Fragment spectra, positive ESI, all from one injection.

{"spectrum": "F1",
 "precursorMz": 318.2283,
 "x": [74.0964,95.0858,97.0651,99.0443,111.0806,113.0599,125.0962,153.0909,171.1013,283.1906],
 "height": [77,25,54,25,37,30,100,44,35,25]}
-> Mass differences fit H2O + NH3 to 283.1906. Formula candidates: C16H32NO5+ (score 0.55, explains 92%). If C16H32NO5+: fragments: 283.1906 C16H27O4+, 171.1013 C9H15O3+, 153.0909 C9H13O2+, 125.0962 C8H13O+, 113.0599 C6H9O2+, 111.0806 C7H11O+, 99.0443 C5H7O2+, 97.0651 C6H9O+, 95.0858 C7H11+, 74.0964 C4H12N+. tR 267 s.

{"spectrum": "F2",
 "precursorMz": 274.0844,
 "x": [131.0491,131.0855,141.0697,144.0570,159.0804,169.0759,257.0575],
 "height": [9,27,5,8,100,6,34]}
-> Best ion formula, uncertain: C11H17NO5P+. Confidence 0.63. tR 313 s.
Fragment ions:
131.0491 C9H7O+
131.0855 C10H11+
141.0697 C11H9+
257.0575 C11H14O5P+ (NH3 lost)

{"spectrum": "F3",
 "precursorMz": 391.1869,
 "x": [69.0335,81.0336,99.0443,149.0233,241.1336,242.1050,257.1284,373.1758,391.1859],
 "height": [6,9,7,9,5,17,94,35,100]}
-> Ion C20H27N2O6+, likely [M+H]+ of C20H26N2O6; structure open. Confidence 0.77. tR 265 s.
Fragment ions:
69.0335 C4H5O+
81.0336 C5H5O+
99.0443 C5H7O2+
149.0233 C8H5O3+
241.1336 C15H17N2O+
242.1050 C14H14N2O2+•
257.1284 C15H17N2O2+
373.1758 C20H25N2O5+ (H2O lost)
391.1859 C20H27N2O6+ precursor

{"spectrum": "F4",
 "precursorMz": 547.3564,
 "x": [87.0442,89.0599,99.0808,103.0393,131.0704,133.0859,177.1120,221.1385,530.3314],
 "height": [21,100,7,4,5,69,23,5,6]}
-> Low-mass fragments fit 89.0599 C4H9O2+, 87.0442 C4H7O2+. Commonly read as 89.0599 (polyethylene glycol unit), though other structures fit. Formula candidates: C27H51N2O9+ (score 0.19, explains 100%). tR 263 s.

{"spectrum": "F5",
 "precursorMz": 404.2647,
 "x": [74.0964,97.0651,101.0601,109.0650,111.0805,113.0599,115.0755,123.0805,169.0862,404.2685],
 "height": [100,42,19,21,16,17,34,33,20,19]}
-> Best ion formula, uncertain: C20H38NO7+. Confidence 0.83. tR 270 s.
Fragment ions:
97.0651 C6H9O+
101.0601 C5H9O2+
109.0650 C7H9O+
111.0805 C7H11O+
113.0599 C6H9O2+
115.0755 C6H11O2+
123.0805 C8H11O+
169.0862 C9H13O3+
404.2685 C20H38NO7+ precursor

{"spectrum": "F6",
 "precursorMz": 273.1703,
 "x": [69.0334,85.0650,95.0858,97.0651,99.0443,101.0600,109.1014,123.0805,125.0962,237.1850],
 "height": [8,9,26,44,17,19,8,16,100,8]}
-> Ion C14H25O5+, likely [M+H]+ of C14H24O5; structure open. This scan alone may not settle the call. Confidence 0.78. tR 266 s.
Fragment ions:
69.0334 C4H5O+
85.0650 C5H9O+
95.0858 C7H11+
97.0651 C6H9O+
99.0443 C5H7O2+
101.0600 C5H9O2+
109.1014 C8H13+
123.0805 C8H11O+
125.0962 C8H13O+

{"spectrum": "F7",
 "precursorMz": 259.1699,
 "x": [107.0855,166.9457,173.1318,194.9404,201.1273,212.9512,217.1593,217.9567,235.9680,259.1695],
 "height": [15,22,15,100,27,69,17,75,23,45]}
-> Best ion formula, uncertain: C17H23O2+. Much of the strong signal is not assigned to this ion. tR 278 s.

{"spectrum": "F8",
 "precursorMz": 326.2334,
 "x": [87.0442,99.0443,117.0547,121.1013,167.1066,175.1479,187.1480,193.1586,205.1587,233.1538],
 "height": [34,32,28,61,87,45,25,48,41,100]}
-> Ion C18H32NO4+, likely [M+NH4]+ of C18H28O4; structure open. Confidence 0.86. tR 266 s.
Fragment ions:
87.0442 C4H7O2+
99.0443 C5H7O2+
117.0547 C5H9O3+
121.1013 C9H13+
167.1066 C10H15O2+
175.1479 C13H19+
193.1586 C13H21O+
205.1587 C14H21O+
233.1538 C15H21O2+ (C3H11NO2 lost)

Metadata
Species named by the depositors: Cyanobacteria
Mass spectrometer: Q Exactive
Study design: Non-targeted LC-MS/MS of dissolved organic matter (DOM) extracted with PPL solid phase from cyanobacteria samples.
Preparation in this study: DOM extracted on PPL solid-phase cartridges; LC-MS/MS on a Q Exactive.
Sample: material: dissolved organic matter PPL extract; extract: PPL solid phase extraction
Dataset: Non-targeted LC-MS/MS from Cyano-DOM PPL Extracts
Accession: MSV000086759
